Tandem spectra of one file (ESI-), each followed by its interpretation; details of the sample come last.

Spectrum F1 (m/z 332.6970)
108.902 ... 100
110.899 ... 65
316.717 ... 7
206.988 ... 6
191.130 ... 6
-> Reads as inorganic or metal-containing ion. tR 260 s. Collision energy 35.

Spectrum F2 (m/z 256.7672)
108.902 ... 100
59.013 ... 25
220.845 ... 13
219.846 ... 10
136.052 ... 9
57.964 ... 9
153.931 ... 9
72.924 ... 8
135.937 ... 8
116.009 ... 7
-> Reads as inorganic or metal-containing ion. The spectrum may be mixed. tR 260 s. Collision energy 35.

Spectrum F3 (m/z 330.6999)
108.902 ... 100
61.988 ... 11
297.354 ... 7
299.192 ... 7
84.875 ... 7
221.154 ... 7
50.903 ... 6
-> Reads as inorganic or metal-containing ion. A better scan would help confirm this. tR 260 s. Collision energy 35.

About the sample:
Sample origin: Vibrio cholerae
Instrument: Thermo Fusion Orbitrap
Method: hilic neg
Material: bacterial cells
Strain: N16961 background
This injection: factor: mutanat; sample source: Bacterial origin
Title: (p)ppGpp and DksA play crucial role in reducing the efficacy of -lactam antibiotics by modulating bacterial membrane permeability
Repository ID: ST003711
